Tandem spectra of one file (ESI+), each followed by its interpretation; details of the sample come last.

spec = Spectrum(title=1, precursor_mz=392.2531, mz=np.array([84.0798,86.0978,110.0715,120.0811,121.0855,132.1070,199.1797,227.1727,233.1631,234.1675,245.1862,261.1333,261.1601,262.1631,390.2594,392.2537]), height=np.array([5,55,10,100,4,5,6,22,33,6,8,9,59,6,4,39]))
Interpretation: Tentatively Phe-Leu-Leu, CC(C)CC(NC(=O)C(CC(C)C)NC(=O)C(N)Cc1ccccc1)C(=O)O or a related isomer (C21H33N3O4, [M+H]+). Likely class: Polypeptides. (p = 0.52). Retention 3.6 min.
Candidates for C21H33N3O4 [M+H]+, with the chance of each: 0.09 Phe-Leu-Leu, CC(C)CC(NC(=O)C(CC(C)C)NC(=O)C(N)Cc1ccccc1)C(=O)O; 0.03 Phe-Ile-Leu, CCC(C)C(NC(=O)C(N)Cc1ccccc1)C(=O)NC(CC(C)C)C(=O)O; 0.88 something else
Fragment ions: 110.0715 = C5H8N3+; 120.0811 = C8H10N+; 245.1862 = C12H25N2O3+; 261.1601 = C15H21N2O2+; 392.2537 = C21H34N3O4+ (precursor)

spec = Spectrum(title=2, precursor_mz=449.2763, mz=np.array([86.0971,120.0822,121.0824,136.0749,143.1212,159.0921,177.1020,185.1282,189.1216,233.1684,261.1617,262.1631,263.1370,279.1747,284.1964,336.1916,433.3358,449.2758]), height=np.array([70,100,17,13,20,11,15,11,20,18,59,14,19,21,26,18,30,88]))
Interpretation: Ion formula probably C23H37N4O5+. Retention 3.7 min.

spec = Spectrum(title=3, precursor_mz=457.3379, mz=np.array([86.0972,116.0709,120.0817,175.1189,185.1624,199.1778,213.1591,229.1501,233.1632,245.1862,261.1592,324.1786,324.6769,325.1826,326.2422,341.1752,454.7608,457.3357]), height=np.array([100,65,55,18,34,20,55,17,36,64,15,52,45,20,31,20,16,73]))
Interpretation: By mass alone: 116.0709 C5H10NO2+, 86.0972 C5H12N+. Retention 3.7 min.

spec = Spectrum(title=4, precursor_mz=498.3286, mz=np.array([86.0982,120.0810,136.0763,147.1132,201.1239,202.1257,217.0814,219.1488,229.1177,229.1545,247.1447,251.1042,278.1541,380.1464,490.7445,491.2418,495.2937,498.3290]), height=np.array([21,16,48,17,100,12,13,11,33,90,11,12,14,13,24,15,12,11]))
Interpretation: Ion formula probably C24H44N5O6+. (p = 0.59). Retention 3.4 min.
Fragment ions: 120.0810 = C8H10N+; 136.0763 = C8H10NO+; 147.1132 = C6H15N2O2+; 201.1239 = C9H17N2O3+; 217.0814 = C8H13N2O5+; 219.1488 = C13H19N2O+; 229.1177 = C10H17N2O4+; 229.1545 = C11H21N2O3+; 247.1447 = C14H19N2O2+; 498.3290 = C24H44N5O6+ (precursor)

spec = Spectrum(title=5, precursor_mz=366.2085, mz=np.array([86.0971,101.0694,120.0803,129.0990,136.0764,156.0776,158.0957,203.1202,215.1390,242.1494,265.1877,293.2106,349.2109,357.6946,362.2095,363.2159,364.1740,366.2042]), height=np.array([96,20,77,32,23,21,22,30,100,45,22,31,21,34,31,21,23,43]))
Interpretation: By mass alone: 136.0764 C8H10NO+, 120.0803 C8H10N+, 86.0971 C5H12N+. Retention 3.7 min.

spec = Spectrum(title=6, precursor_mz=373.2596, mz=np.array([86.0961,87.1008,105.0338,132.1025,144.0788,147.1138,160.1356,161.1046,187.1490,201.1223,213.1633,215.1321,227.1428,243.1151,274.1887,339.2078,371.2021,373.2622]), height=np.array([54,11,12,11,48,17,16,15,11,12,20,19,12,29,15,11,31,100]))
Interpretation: The ion is C21H33N4O2+. A better scan would help confirm this. Retention 3.7 min.

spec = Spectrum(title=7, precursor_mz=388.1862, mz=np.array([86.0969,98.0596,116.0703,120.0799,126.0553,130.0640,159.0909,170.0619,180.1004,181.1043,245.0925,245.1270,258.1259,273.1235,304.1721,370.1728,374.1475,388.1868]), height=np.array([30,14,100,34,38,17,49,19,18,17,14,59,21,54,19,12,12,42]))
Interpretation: Ion C20H26N3O5+, likely [M+H]+ of C20H25N3O5; structure open. Likely class: Carboxylic acids and derivatives. A better scan would help confirm this. (p = 0.93). Retention 3.3 min.
Candidates for C20H25N3O5 [M+H]+, with the chance of each: 0.18 O=CN1CCCC1C(=O)NC(Cc1ccccc1)C(=O)N1CCCC1C(=O)O (in silico); 0.82 something else
Fragment ions: 86.0969 = C5H12N+; 98.0596 = C5H8NO+; 116.0703 = C5H10NO2+; 120.0799 = C8H10N+; 126.0553 = C6H8NO2+; 159.0909 = C10H11N2+; 245.0925 = C13H13N2O3+; 258.1259 = C16H18O3+•; 273.1235 = C15H17N2O3+; 388.1868 = C20H26N3O5+ (precursor)

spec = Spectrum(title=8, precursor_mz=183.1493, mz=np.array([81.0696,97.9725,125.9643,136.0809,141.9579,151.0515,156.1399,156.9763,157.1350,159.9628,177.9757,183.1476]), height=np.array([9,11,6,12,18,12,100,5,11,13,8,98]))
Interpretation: Precursor loses HCN to 156.1399. By mass alone: 81.0696 C6H9+. Retention 3.6 min.

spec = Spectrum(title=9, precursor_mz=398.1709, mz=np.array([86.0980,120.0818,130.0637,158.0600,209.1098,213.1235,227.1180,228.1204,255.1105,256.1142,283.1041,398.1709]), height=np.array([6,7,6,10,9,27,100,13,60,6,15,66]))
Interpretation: Ion C21H24N3O5+, likely [M+H]+ of C21H23N3O5; structure open. (p = 0.82). Retention 3.6 min.
Candidates for C21H23N3O5 [M+H]+, with the chance of each: 0.21 O=C(Cc1c[nH]c2ccccc12)C(=O)N1CCCC1C(=O)N1CCCC1C(=O)O (in silico); 0.79 something else
Fragment ions: 120.0818 = C8H10N+; 158.0600 = C10H8NO+; 213.1235 = C10H17N2O3+; 227.1180 = C14H15N2O+; 255.1105 = C12H17NO5+•; 398.1709 = C21H24N3O5+ (precursor)

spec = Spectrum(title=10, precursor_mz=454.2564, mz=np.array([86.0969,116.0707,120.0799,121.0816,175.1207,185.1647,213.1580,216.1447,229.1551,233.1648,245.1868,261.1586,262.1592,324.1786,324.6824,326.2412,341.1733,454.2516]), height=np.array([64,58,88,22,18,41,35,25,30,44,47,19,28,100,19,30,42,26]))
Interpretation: By mass alone: 116.0707 C5H10NO2+, 86.0969 C5H12N+. Retention 3.8 min.

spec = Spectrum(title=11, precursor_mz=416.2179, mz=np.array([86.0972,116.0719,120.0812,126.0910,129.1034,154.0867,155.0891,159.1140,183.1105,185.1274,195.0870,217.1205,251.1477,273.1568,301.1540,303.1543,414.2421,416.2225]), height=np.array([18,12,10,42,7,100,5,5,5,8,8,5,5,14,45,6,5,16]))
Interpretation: Ion C22H30N3O5+, likely [M+H]+ of C22H29N3O5; structure open. (p = 0.75). Retention 3.8 min.
Fragment ions: 86.0972 = C5H12N+; 120.0812 = C8H10N+; 126.0910 = C7H12NO+; 154.0867 = C8H12NO2+; 301.1540 = C17H21N2O3+; 416.2225 = C22H30N3O5+ (precursor)

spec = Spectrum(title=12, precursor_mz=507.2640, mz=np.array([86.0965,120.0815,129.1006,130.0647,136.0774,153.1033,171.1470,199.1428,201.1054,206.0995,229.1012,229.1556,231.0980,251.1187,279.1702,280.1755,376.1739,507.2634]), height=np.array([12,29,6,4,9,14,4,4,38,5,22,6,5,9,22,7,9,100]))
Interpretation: By mass alone: 130.0647 C9H8N+, 120.0815 C8H10N+, 86.0965 C5H12N+. Retention 3.6 min.

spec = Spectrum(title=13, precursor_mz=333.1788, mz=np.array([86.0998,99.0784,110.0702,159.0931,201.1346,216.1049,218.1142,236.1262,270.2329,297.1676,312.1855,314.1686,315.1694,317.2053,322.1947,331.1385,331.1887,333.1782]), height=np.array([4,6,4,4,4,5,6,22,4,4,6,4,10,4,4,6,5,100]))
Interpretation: Ion formula probably C16H26N2NaO4+. Retention 3.7 min.

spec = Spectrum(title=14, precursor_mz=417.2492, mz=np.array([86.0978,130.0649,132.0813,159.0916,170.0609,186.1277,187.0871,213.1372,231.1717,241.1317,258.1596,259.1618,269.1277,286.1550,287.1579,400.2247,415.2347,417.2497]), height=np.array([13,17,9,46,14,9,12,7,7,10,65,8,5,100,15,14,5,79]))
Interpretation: Tentatively CCC(C)C(NC(=O)C(NC(=O)C(N)Cc1c[nH]c2ccccc12)C(C)C)C(=O)O or a related isomer (C22H32N4O4, [M+H]+). (p = 0.52). Retention 3.5 min.
Candidates for C22H32N4O4 [M+H]+, with the chance of each: 0.14 CC(C)CC(NC(=O)C(NC(=O)C(N)Cc1c[nH]c2ccccc12)C(C)C)C(=O)O; 0.10 CCC(C)C(NC(=O)C(NC(=O)C(N)Cc1c[nH]c2ccccc12)C(C)C)C(=O)O; 0.76 something else
Fragment ions: 130.0649 = C9H8N+; 132.0813 = C9H10N+; 159.0916 = C10H11N2+; 170.0609 = C11H8NO+; 186.1277 = C13H16N+; 187.0871 = C11H11N2O+; 241.1317 = C12H19NO4+•; 258.1596 = C15H20N3O+; 269.1277 = C16H17N2O2+; 286.1550 = C16H20N3O2+; 400.2247 = C22H30N3O4+ (NH3 lost); 417.2497 = C22H33N4O4+ (precursor)

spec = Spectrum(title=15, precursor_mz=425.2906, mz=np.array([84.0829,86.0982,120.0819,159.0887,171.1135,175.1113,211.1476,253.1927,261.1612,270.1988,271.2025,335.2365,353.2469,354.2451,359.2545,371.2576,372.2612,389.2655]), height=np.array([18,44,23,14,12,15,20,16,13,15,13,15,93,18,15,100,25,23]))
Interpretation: No confident match or formula. Retention 3.8 min.

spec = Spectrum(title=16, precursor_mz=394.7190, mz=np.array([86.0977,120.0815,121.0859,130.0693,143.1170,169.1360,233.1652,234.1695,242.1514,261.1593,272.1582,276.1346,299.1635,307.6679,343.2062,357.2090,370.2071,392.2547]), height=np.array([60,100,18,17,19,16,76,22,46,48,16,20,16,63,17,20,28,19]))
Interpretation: By mass alone: 120.0815 C8H10N+. Retention 3.5 min.

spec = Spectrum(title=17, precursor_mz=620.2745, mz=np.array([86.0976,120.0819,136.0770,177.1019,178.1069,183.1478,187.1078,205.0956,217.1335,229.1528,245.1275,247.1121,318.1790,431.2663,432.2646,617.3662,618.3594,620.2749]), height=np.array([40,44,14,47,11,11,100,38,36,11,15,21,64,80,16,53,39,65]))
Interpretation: Ion C29H42N5O8S+, likely [M+H]+ of C29H41N5O8S; structure open. Likely class: Polypeptides. A better scan would help confirm this. (p = 0.84). Retention 3.8 min.
Candidates for C29H41N5O8S [M+H]+, with the chance of each: 0.19 CSCCC(NC(=O)C(N)CCC(=O)O)C(=O)N1CCCC1C(=O)NC(Cc1ccccc1)C(=O)N1CCCC1C(=O)O (in silico); 0.81 something else
Fragment ions: 120.0819 = C8H10N+; 177.1019 = C10H13N2O+; 187.1078 = C8H15N2O3+; 217.1335 = C13H17N2O+; 245.1275 = C12H15N5O+•; 620.2749 = C29H42N5O8S+ (precursor)

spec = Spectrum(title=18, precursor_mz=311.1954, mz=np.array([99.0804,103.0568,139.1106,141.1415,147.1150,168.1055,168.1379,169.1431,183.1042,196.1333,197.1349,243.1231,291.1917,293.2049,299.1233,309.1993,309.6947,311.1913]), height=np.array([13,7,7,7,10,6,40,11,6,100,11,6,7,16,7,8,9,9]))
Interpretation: Ion C16H27N2O4+, likely [M+H]+ of C16H26N2O4; structure open. A better scan would help confirm this. (p = 0.77). Retention 3.7 min.
Fragment ions: 99.0804 = C6H11O+; 168.1379 = C10H18NO+; 196.1333 = C11H18NO2+

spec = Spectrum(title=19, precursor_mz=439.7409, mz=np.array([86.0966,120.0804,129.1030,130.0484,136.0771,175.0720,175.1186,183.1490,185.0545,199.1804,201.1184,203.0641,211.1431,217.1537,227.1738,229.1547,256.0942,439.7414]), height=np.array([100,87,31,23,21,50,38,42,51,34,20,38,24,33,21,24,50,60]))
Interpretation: By mass alone: 129.1030 C6H13N2O+, 120.0804 C8H10N+, 86.0966 C5H12N+. Retention 3.3 min.

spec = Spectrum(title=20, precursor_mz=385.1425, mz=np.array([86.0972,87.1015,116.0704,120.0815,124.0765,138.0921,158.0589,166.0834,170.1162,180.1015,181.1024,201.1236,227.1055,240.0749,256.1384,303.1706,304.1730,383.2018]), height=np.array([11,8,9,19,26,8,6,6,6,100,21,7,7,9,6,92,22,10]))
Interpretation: Ion formula probably C17H25N2O6S+. A better scan would help confirm this. (p = 0.75). Retention 3.4 min.
Fragment ions: 86.0972 = C5H12N+; 116.0704 = C5H10NO2+; 120.0815 = C8H10N+; 124.0765 = C7H10NO+; 138.0921 = C8H12NO+; 180.1015 = C10H14NO2+; 201.1236 = C9H17N2O3+; 227.1055 = C7H19N2O4S+; 303.1706 = C17H23N2O3+ (H2O3S lost)

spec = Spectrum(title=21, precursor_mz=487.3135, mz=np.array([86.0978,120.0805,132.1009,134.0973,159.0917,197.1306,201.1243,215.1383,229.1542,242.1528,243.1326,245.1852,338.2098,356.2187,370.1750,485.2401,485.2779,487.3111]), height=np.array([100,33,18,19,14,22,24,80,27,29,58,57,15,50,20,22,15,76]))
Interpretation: Ion C23H43N4O7+, likely [M+H]+ of C23H42N4O7; structure open. A better scan would help confirm this. (p = 0.84). Retention 3.5 min.
Fragment ions: 120.0805 = C8H10N+; 134.0973 = C9H12N+; 159.0917 = C10H11N2+; 201.1243 = C9H17N2O3+; 215.1383 = C10H19N2O3+; 229.1542 = C11H21N2O3+; 242.1528 = C14H18N4+•; 245.1852 = C12H25N2O3+; 356.2187 = C17H30N3O5+; 370.1750 = C17H26N2O7+•; 487.3111 = C23H43N4O7+ (precursor)

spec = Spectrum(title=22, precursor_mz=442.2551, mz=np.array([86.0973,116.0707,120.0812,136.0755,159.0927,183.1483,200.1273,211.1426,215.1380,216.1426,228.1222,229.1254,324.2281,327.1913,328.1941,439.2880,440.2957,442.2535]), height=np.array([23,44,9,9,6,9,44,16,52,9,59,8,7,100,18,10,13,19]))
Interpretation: Tentatively COC(=O)CCC(=O)NC(CC(C)C)C(=O)NC(C(=O)N1CCCC1C(=O)O)C(C)C or a related isomer (C21H35N3O7, [M+H]+). Retention 3.4 min.

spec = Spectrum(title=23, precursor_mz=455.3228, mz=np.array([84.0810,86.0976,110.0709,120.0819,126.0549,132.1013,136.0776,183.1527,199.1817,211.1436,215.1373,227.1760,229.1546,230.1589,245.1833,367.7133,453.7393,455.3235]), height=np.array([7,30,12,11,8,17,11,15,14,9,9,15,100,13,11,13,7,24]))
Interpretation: By mass alone: 126.0549 C6H8NO2+, 110.0709 C5H8N3+, 84.0810 C5H10N+. Retention 3.5 min.

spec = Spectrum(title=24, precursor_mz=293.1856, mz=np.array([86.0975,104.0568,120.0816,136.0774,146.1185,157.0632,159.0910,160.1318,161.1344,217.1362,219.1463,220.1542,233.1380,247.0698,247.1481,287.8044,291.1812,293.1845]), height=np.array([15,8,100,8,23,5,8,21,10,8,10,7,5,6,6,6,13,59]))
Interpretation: Ion C16H25N2O3+, likely [M+H]+ of C16H24N2O3; structure open. Likely class: Carboxylic acids and derivatives. (p = 0.89). Retention 3.4 min.
Candidates for C16H24N2O3 [M+H]+, with the chance of each: 0.30 COC(=O)C(CC(C)C)NC(=O)C(N)Cc1ccccc1; 0.10 CCC(C)C(NC(=O)C(N)Cc1ccccc1)C(=O)OC (in silico); 0.05 COC(=O)C(Cc1ccccc1)NC(=O)C(N)CC(C)C; 0.55 something else
Fragment ions: 120.0816 = C8H10N+; 146.1185 = C7H16NO2+; 159.0910 = C10H11N2+; 293.1845 = C16H25N2O3+ (precursor)

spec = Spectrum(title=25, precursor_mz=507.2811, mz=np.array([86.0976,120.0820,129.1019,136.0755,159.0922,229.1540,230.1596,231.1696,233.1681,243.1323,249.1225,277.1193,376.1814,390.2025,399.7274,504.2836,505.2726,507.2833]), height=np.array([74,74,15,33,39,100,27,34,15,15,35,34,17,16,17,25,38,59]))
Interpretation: Ion formula probably C25H39N4O7+. (p = 0.87). Retention 3.3 min.
Fragment ions: 129.1019 = C6H13N2O+; 136.0755 = C8H10NO+; 159.0922 = C10H11N2+; 229.1540 = C11H21N2O3+; 231.1696 = C11H23N2O3+; 249.1225 = C13H17N2O3+; 277.1193 = C14H17N2O4+; 390.2025 = C20H28N3O5+; 507.2833 = C25H39N4O7+ (precursor)

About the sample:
Sample origin: Mus musculus
Mass spectrometer: maXis
Preparation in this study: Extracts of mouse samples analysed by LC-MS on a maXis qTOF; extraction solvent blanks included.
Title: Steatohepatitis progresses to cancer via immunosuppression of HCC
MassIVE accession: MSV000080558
